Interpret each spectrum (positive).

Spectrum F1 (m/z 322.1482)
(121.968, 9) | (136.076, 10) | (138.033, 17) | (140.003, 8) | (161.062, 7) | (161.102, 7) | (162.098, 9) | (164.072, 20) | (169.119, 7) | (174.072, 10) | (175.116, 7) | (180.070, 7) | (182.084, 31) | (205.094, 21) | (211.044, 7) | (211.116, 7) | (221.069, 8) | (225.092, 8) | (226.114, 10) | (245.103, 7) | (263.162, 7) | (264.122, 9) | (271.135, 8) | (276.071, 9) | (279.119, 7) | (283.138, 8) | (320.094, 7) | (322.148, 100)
Best ion formula, uncertain: C13H24NO8+. The call may need more than this one scan. Elutes at 3.0 min.

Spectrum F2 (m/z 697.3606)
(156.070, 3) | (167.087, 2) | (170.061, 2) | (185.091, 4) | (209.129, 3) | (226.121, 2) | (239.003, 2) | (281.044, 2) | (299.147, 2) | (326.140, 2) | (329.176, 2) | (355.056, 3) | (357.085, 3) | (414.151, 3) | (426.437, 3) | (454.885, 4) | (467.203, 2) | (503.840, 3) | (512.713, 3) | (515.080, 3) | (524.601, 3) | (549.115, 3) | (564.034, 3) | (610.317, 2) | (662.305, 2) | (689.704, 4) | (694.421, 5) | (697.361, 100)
The ion is C30H58NaO16+. Another ion of the same compound would help confirm this. Elutes at 3.0 min.

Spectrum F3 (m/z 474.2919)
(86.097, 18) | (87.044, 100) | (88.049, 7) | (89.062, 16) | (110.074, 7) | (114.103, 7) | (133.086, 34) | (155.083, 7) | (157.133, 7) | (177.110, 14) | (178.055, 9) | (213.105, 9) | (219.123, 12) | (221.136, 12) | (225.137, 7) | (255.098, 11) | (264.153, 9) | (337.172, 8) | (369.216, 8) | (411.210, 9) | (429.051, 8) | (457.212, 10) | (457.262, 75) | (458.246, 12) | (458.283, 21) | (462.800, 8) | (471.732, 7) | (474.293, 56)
Best ion formula, uncertain: C20H44NO11+. Another ion of the same compound would help confirm this. Confidence 0.70. Elutes at 3.0 min.
Annotated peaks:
m/z 474.293 precursor
m/z 457.262 C20H41O11+ loss of NH3
m/z 219.123 C10H19O5+
m/z 133.086 C6H13O3+
m/z 87.044 C4H7O2+

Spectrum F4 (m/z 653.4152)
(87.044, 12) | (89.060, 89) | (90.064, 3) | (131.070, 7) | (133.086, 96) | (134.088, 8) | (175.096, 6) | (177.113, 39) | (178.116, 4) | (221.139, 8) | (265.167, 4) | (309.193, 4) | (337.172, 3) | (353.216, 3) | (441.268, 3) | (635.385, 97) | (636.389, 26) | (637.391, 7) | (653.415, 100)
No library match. No formula scored well. By mass alone: 133.086 C6H13O3+, 89.060 C4H9O2+, 87.044 C4H7O2+. Often a marker: 133.086 (polyethylene glycol unit), 89.060 (polyethylene glycol unit); isomers are possible. Elutes at 3.0 min.

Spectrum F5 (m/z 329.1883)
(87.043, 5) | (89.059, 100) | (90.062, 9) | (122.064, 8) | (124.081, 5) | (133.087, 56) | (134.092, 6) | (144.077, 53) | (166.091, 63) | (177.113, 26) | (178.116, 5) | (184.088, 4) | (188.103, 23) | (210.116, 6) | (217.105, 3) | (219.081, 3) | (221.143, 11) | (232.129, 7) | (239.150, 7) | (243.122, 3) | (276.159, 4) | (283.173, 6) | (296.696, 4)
Best ion formula, uncertain: C19H25N2O3+. A better scan would help confirm this. Elutes at 3.0 min.

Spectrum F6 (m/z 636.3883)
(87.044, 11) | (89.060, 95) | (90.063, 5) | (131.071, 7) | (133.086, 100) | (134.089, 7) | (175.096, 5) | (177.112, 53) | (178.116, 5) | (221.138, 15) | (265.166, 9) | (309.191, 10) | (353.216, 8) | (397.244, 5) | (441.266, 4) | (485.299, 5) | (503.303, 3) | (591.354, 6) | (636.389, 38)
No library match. No formula scored well. By mass alone: 131.071 C6H11O3+, 89.060 C4H9O2+, 87.044 C4H7O2+. Often a marker: 89.060 (polyethylene glycol unit); isomers are possible. Elutes at 3.1 min.

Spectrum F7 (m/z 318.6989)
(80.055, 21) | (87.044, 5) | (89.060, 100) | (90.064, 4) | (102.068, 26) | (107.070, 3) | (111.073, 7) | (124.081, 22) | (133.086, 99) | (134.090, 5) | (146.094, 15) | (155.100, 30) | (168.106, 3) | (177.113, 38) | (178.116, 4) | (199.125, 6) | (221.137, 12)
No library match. No formula scored well. By mass alone: 89.060 C4H9O2+. Often a marker: 89.060 (polyethylene glycol unit); isomers are possible. Elutes at 3.1 min.

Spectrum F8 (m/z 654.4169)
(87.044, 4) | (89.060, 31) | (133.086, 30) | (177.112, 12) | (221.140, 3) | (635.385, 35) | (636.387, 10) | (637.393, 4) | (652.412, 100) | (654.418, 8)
Tentatively HO-PEG14-OH, OCCOCCOCCOCCOCCOCCOCCOCCOCCOCCOCCOCCOCCOCCO (C28H58O15, [M+NH4]+). What was isolated is the M+2 isotope of that ion. Confidence 0.62. Elutes at 3.1 min.

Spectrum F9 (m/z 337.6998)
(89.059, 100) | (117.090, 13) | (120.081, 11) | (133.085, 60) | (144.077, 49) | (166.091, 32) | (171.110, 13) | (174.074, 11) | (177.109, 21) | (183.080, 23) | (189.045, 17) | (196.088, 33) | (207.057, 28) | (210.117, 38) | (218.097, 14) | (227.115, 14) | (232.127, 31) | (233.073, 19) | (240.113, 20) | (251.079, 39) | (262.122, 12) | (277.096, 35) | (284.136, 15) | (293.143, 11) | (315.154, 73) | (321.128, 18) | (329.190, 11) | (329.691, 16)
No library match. No formula scored well. By mass alone: 120.081 C8H10N+, 89.059 C4H9O2+. Often a marker: 89.059 (polyethylene glycol unit); isomers are possible. Elutes at 3.1 min.

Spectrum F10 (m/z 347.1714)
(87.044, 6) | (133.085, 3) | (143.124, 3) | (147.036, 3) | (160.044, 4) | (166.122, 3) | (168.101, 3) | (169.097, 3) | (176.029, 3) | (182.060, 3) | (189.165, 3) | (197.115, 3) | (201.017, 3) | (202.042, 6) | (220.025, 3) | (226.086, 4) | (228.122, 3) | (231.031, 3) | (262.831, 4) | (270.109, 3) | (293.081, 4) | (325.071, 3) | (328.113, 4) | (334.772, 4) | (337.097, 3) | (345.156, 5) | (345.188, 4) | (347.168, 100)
Best ion formula, uncertain: C16H27O8+. A better scan would help confirm this. Elutes at 3.1 min.

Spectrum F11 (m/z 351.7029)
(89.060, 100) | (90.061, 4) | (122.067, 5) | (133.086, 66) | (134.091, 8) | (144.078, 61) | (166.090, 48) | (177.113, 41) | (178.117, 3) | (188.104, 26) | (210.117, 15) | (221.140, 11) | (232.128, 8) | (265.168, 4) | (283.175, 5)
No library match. No formula scored well. By mass alone: 133.086 C6H13O3+, 89.060 C4H9O2+. Often a marker: 133.086 (polyethylene glycol unit), 89.060 (polyethylene glycol unit); isomers are possible. Elutes at 3.1 min.

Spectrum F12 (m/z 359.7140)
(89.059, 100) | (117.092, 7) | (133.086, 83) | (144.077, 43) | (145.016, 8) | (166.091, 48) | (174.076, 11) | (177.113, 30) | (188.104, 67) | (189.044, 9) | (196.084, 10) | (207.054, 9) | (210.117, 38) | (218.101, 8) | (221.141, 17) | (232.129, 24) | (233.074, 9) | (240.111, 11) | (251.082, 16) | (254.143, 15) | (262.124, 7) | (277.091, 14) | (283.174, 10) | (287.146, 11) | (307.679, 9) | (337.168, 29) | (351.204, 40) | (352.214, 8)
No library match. No formula scored well. By mass alone: 133.086 C6H13O3+, 89.059 C4H9O2+. Often a marker: 133.086 (polyethylene glycol unit), 89.059 (polyethylene glycol unit); isomers are possible. Elutes at 3.1 min.

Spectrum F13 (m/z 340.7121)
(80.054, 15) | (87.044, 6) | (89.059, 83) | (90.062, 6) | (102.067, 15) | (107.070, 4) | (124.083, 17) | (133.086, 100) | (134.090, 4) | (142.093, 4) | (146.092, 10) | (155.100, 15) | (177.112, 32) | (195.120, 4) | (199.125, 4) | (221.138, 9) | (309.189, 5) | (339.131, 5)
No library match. No formula scored well. By mass alone: 89.059 C4H9O2+, 87.044 C4H7O2+. Often a marker: 89.059 (polyethylene glycol unit); isomers are possible. Elutes at 3.1 min.

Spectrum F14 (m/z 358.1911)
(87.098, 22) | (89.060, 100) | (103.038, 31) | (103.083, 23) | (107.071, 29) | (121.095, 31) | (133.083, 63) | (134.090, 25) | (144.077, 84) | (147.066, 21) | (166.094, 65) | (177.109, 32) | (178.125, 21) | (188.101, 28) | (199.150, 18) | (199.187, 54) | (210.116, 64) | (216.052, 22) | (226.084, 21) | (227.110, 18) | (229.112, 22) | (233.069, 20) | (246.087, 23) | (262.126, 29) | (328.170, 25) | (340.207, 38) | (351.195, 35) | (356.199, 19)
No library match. No formula scored well. By mass alone: 107.071 C4H11O3+, 89.060 C4H9O2+. Often a marker: 89.060 (polyethylene glycol unit); isomers are possible. Elutes at 3.1 min.

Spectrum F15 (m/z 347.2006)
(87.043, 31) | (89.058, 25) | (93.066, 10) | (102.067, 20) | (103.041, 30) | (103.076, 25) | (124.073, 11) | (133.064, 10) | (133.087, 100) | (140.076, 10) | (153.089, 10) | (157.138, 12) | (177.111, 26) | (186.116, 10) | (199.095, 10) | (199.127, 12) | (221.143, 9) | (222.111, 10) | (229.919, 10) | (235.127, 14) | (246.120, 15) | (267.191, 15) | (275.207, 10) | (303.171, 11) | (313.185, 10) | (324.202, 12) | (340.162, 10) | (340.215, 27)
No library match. No formula scored well. By mass alone: 103.076 C5H11O2+, 87.043 C4H7O2+. Elutes at 3.2 min.

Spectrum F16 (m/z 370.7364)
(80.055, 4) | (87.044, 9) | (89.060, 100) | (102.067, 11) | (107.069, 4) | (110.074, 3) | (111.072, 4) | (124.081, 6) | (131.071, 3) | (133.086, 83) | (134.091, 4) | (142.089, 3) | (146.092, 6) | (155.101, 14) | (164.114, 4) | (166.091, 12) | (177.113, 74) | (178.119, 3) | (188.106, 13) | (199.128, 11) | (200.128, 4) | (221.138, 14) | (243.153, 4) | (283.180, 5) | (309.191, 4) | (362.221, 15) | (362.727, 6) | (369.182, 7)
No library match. No formula scored well. By mass alone: 133.086 C6H13O3+, 89.060 C4H9O2+, 87.044 C4H7O2+. Often a marker: 133.086 (polyethylene glycol unit), 89.060 (polyethylene glycol unit); isomers are possible. Elutes at 3.2 min.

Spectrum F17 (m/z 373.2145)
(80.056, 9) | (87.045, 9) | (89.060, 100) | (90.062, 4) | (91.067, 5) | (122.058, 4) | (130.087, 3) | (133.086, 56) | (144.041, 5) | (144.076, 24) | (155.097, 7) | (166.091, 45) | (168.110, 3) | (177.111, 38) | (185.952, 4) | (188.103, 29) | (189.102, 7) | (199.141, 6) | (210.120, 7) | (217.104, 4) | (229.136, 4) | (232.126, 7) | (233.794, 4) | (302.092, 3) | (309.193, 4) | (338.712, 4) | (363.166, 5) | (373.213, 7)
Likely magnesium adduct ion: MgC11H33N4O8+. Confidence 0.58. Elutes at 3.2 min.

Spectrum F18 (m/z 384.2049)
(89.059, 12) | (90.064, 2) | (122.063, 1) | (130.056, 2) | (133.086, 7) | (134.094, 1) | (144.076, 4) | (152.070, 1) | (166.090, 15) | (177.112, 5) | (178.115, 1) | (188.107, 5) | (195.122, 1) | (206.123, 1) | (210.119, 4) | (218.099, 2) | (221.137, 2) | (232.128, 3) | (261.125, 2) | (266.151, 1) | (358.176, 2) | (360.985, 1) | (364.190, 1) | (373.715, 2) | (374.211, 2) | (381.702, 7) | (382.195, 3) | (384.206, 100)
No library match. No formula scored well. By mass alone: 144.076 C5H10N3O2+, 89.059 C4H9O2+. Often a marker: 89.059 (polyethylene glycol unit); isomers are possible. Elutes at 3.2 min.

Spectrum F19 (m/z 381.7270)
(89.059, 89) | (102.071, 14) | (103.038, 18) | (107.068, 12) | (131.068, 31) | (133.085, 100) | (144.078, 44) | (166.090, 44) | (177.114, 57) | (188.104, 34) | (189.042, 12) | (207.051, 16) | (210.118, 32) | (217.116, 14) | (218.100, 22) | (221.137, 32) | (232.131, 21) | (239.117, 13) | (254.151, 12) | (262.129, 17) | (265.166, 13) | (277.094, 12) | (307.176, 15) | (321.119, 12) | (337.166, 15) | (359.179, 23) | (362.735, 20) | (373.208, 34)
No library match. No formula scored well. By mass alone: 103.038 C4H7O3+, 89.059 C4H9O2+. Often a marker: 89.059 (polyethylene glycol unit); isomers are possible. Elutes at 3.2 min.

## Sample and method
Sample origin: Homo sapiens
Mass spectrometer: maXis
Study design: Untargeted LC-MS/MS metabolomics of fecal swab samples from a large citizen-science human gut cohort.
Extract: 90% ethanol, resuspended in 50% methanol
Clinical group: unhealthy (not otherwise specified)
Material: feces
Title: AmericanGut3K dataset
Accession: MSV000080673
